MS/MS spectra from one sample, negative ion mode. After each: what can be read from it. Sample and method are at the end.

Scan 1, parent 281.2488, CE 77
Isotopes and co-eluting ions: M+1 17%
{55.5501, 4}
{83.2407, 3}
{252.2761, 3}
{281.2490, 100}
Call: Composition C18H33O2-; not identified further. A better scan would help confirm this. Retention time: 6.7 min.

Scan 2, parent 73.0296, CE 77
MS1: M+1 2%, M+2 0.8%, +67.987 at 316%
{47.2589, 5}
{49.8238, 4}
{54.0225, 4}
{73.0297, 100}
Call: Composition C3H5O2-; not identified further. A better scan would help confirm this. Retention time: 6.7 min.

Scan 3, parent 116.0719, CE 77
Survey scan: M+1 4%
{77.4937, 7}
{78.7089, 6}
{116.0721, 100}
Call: Tentative composition C5H10NO2-. A better scan would help confirm this. Retention time: 6.7 min.

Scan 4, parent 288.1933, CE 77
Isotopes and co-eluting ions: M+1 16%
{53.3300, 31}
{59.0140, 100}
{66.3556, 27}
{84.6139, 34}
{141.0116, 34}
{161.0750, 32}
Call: Tentative composition C13H26N3O4-. A better scan would help confirm this. Much of the strong signal is not assigned to this ion. Retention time: 6.7 min.

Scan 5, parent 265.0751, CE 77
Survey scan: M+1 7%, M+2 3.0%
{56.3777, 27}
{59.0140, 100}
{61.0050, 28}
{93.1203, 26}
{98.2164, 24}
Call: Composition C10H17O6S-; not identified further. A better scan would help confirm this. Much of the strong signal is not assigned to this ion. Retention time: 6.7 min.

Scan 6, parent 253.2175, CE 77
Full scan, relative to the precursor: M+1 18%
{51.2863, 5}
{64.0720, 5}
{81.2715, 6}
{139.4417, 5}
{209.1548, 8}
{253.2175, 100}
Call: Composition C16H29O2-; not identified further. A better scan would help confirm this. Retention time: 6.7 min.

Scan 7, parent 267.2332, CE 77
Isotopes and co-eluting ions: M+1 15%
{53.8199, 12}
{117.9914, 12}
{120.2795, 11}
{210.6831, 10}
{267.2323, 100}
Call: Tentative composition C17H31O2-. A better scan would help confirm this. Retention time: 6.7 min.

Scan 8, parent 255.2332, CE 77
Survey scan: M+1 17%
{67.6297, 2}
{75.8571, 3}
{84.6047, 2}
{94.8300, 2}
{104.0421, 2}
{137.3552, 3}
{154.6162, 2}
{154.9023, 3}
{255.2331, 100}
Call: Composition C16H31O2-; not identified further. A better scan would help confirm this. Retention time: 6.7 min.

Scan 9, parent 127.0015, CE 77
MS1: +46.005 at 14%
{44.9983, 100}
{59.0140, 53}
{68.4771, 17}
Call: Reads as salt cluster ion (C3H4O4Na-). (p = 0.97). Retention time: 6.7 min.

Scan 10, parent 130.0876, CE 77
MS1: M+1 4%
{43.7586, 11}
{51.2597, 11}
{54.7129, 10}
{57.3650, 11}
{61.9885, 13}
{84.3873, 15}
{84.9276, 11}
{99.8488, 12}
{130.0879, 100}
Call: Composition C6H12NO2-; not identified further. A better scan would help confirm this. Retention time: 6.7 min.

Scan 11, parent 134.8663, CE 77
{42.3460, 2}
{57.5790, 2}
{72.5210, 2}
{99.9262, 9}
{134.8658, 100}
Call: Reads as inorganic or metal-containing ion. A better scan would help confirm this. (p = 0.78) The spectrum may be mixed. Retention time: 6.7 min.

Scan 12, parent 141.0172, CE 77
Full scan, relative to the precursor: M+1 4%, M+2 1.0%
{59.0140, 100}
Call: Tentative composition C4H6NaO4-. Another ion of the same compound would help confirm this. (p = 0.78). Retention time: 6.7 min.
Annotated peaks: 59.0140 C2H3O2- loss of C2H3NaO2

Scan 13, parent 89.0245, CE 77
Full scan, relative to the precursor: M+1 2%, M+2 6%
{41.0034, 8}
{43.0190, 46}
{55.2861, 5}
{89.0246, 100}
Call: Composition C3H5O3-; not identified further. (p = 1.00). Retention time: 6.7 min.
Annotated peaks: 41.0034 C2HO- loss of CH4O2; 43.0190 C2H3O- loss of CH2O2; 89.0246 precursor

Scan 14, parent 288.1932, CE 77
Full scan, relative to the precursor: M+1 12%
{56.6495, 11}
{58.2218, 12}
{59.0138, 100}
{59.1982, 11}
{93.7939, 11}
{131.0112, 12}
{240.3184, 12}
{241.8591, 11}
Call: C13H26N3O4-; most likely C13H27N3O4 as [M-H]-. No structure assigned. (p = 0.73). Retention time: 6.7 min.
Annotated peaks: 59.0138 C2H3O2-

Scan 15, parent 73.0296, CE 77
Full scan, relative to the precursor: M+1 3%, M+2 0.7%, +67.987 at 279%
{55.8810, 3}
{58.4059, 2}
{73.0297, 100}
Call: Tentative composition C3H5O2-. A better scan would help confirm this. Retention time: 6.7 min.

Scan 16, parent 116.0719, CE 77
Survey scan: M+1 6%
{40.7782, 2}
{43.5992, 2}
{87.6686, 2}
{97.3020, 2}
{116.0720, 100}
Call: Tentative composition C5H10NO2-. A better scan would help confirm this. Retention time: 6.8 min.

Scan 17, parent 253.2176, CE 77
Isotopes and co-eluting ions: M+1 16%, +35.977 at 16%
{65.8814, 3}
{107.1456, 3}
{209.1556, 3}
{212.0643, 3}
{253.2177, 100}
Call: C16H29O2-; most likely C16H30O2 as [M-H]-. No structure assigned. Retention time: 6.8 min.

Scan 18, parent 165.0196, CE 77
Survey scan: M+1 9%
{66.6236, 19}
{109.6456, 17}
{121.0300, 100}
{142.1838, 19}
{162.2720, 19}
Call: Tentative composition C8H5O4-. (p = 0.73). Retention time: 6.8 min.
Annotated peaks: 121.0300 C7H5O2- loss of CO2

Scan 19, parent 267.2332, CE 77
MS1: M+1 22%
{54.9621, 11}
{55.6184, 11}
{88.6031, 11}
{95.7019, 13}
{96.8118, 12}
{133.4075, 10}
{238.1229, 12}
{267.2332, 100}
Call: Tentative composition C17H31O2-. A better scan would help confirm this. Retention time: 6.8 min.

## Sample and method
Source: Escherichia coli
Mass spectrometer: Thermo Orbitrap Exploris 240
Time: 2 h
Strain: clinical isolate
Dose: 4x MIC
Material: bacterial cell pellet
Data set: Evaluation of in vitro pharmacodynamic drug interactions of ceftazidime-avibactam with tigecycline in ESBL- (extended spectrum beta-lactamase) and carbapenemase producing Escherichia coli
